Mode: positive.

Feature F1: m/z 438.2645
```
add_peak(95.086, 5.9) [C7H11+]
add_peak(103.055, 5.8) [C8H7+]
add_peak(107.048, 5.5) [C7H7O+]
add_peak(109.066, 6.0) [C7H9O+]
add_peak(121.104, 11.3)
add_peak(123.081, 6.8) [C8H11O+]
add_peak(130.074, 5.4)
add_peak(133.104, 5.3)
add_peak(147.088, 6.3)
add_peak(149.053, 5.9)
add_peak(159.121, 5.5)
add_peak(173.132, 6.1)
add_peak(217.122, 5.5) [C14H17O2+]
add_peak(237.112, 5.2) [C13H17O4+]
add_peak(272.204, 19.4) [C18H26NO+ loss of C9H10O3]
add_peak(273.205, 9.4)
add_peak(290.214, 24.2) [C18H28NO2+ loss of C9H8O2]
add_peak(351.130, 5.5)
add_peak(420.256, 85.5) [C27H34NO3+ loss of H2O]
add_peak(421.261, 33.4)
add_peak(422.261, 7.6)
add_peak(438.264, 100.0) [C27H36NO4+ (precursor)]
```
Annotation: Tentative composition C27H36NO4+. Estimated probability 0.66. Eluted at 301 s.

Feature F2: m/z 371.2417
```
add_peak(91.055, 1.2) [C7H7+]
add_peak(113.061, 1.3) [C6H9O2+]
add_peak(119.087, 1.6) [C9H11+]
add_peak(123.044, 1.3) [C7H7O2+]
add_peak(135.079, 1.1) [C7H12NaO+]
add_peak(145.103, 1.5) [C11H13+]
add_peak(159.116, 1.2)
add_peak(165.092, 1.7) [C10H13O2+]
add_peak(284.199, 1.3)
add_peak(297.119, 1.1)
add_peak(329.195, 20.1) [C15H30NaO6+ loss of C3H6]
add_peak(330.198, 3.0)
add_peak(371.241, 100.0) [C18H36NaO6+ (precursor)]
```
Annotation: The ion is C18H36NaO6+. This scan alone may not settle the call. Estimated probability 0.91. Eluted at 308 s.

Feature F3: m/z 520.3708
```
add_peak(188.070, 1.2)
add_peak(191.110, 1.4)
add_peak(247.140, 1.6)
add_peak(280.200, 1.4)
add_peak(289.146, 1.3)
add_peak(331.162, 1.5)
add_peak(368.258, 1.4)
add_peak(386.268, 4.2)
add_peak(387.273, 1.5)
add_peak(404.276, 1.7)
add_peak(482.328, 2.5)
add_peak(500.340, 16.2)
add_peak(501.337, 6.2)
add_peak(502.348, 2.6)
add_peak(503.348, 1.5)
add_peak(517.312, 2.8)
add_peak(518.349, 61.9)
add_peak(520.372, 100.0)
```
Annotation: Tentative composition C27H51N3NaO5+. Another ion of the same compound would help confirm this. Eluted at 310 s.

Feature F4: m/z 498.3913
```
add_peak(91.055, 9.4) [C7H7+]
add_peak(93.071, 9.3) [C7H9+]
add_peak(100.076, 12.6) [C5H10NO+]
add_peak(107.085, 9.3) [C8H11+]
add_peak(114.093, 9.8) [C6H12NO+]
add_peak(128.108, 88.0) [C7H14NO+]
add_peak(129.113, 12.1)
add_peak(171.149, 30.3) [C9H19N2O+]
add_peak(188.073, 10.4) [C11H10NO2+]
add_peak(199.181, 28.0) [C11H23N2O+]
add_peak(200.184, 9.2)
add_peak(237.112, 9.8)
add_peak(240.207, 77.9) [C13H26N3O+]
add_peak(241.210, 12.8)
add_peak(251.126, 8.6)
add_peak(258.218, 100.0) [C13H28N3O2+]
add_peak(259.224, 12.0)
add_peak(286.179, 8.5) [C13H24N3O4+]
add_peak(411.323, 36.5) [C23H43N2O4+ loss of C4H9NO]
add_peak(412.325, 13.6)
add_peak(439.355, 15.1) [C25H47N2O4+ loss of C2H5NO]
add_peak(462.269, 8.6)
```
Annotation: Tentative composition C27H52N3O5+. Estimated probability 0.82. Eluted at 311 s.

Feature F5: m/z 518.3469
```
add_peak(110.073, 1.6)
add_peak(121.104, 1.6)
add_peak(123.045, 1.7) [C7H7O2+]
add_peak(145.062, 3.7)
add_peak(161.096, 1.7) [C11H13O+]
add_peak(171.113, 1.6)
add_peak(175.036, 1.5)
add_peak(183.110, 1.9)
add_peak(225.128, 1.7) [C16H17O+]
add_peak(311.145, 1.7)
add_peak(386.272, 4.1) [C24H36NO3+ loss of C6H12O3]
add_peak(482.330, 4.6) [C30H44NO4+ loss of 2 H2O]
add_peak(483.330, 1.9)
add_peak(500.338, 38.4) [C30H46NO5+ loss of H2O]
add_peak(501.342, 15.2)
add_peak(502.342, 2.7)
add_peak(503.339, 2.0)
add_peak(515.262, 1.9)
add_peak(515.303, 2.1)
add_peak(516.299, 2.3)
add_peak(516.336, 5.3)
add_peak(518.349, 100.0) [C30H48NO6+ (precursor)]
```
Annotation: Tentative composition C30H48NO6+. Estimated probability 0.51. Eluted at 311 s.

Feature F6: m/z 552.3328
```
add_peak(93.071, 1.6)
add_peak(103.056, 1.9) [C8H7+]
add_peak(107.050, 1.2)
add_peak(131.050, 1.7) [C9H7O+]
add_peak(175.114, 1.9) [C12H15O+]
add_peak(197.134, 1.2)
add_peak(201.128, 1.3)
add_peak(237.111, 1.5)
add_peak(255.188, 1.9)
add_peak(386.270, 3.3) [C24H36NO3+ loss of C9H10O3]
add_peak(404.281, 3.5) [C24H38NO4+ loss of C9H8O2]
add_peak(473.250, 1.1)
add_peak(516.311, 2.8) [C33H42NO4+ loss of 2 H2O]
add_peak(517.317, 1.3)
add_peak(534.322, 40.5) [C33H44NO5+ loss of H2O]
add_peak(535.267, 1.7)
add_peak(535.327, 12.9)
add_peak(536.330, 2.6)
add_peak(549.313, 2.3)
add_peak(549.356, 1.5)
add_peak(550.403, 2.8)
add_peak(552.332, 100.0) [C33H46NO6+ (precursor)]
```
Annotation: Tentative composition C33H46NO6+. Estimated probability 0.58. Eluted at 312 s.

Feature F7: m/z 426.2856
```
add_peak(95.085, 4.2) [C7H11+]
add_peak(107.087, 5.3) [C8H11+]
add_peak(119.087, 6.6) [C9H11+]
add_peak(121.065, 5.3) [C8H9O+]
add_peak(121.105, 5.5)
add_peak(126.089, 4.2)
add_peak(133.101, 4.3) [C10H13+]
add_peak(145.100, 4.9)
add_peak(147.114, 4.5)
add_peak(165.128, 5.1) [C11H17O+]
add_peak(180.106, 4.3)
add_peak(182.119, 4.6) [C10H16NO2+]
add_peak(237.111, 7.3)
add_peak(256.189, 5.6)
add_peak(295.155, 5.7) [C16H23O5+ loss of C7H17NO]
add_peak(310.204, 8.3) [C17H28NO4+ loss of C6H12O2]
add_peak(328.211, 14.0) [C17H30NO5+ loss of C6H10O]
add_peak(406.259, 5.6)
add_peak(408.275, 100.0) [C23H38NO5+ loss of H2O]
add_peak(409.278, 26.9)
add_peak(424.271, 4.5)
add_peak(426.285, 51.5) [C23H40NO6+ (precursor)]
```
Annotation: Likely formula C23H39NO6 ([M+H]+, ion C23H40NO6+). This scan alone may not settle the call. Estimated probability 0.79. Eluted at 313 s.
Possible structures for C23H39NO6 [M+H]+ (probability): Prostaglandin E2 serinol amide, CCCCCC(O)C=CC1C(O)CC(=O)C1CC=CCCCC(=O)NC(CO)CO, p=0.29; none of these, p=0.71

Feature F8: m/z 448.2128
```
add_peak(79.054, 1.9)
add_peak(97.064, 1.6)
add_peak(107.086, 3.1)
add_peak(121.100, 2.5)
add_peak(133.065, 16.1) [C9H9O+]
add_peak(146.061, 100.0) [C9H8NO+]
add_peak(147.062, 12.2)
add_peak(152.062, 1.6)
add_peak(159.120, 1.9)
add_peak(163.075, 2.0)
add_peak(163.150, 1.6)
add_peak(167.102, 1.5)
add_peak(171.077, 1.5)
add_peak(186.056, 3.8)
add_peak(198.053, 1.6)
add_peak(205.087, 1.5)
add_peak(219.171, 1.6)
add_peak(228.068, 2.0)
add_peak(243.098, 1.8)
add_peak(315.191, 1.5)
add_peak(430.195, 2.5)
add_peak(446.293, 1.4)
```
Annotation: Tentative composition C27H30NO5+. This scan alone may not settle the call. Estimated probability 0.80. Eluted at 319 s.

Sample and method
Organism: Ceratotherium simum simum
Mass spectrometer: maXis
Preparation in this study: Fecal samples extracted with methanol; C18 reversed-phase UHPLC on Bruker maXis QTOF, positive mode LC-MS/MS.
Material: feces
Method: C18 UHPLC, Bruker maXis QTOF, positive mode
Extract: methanol
Title: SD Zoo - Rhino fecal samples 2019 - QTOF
Keywords: rhino, transition, fecal metabolome
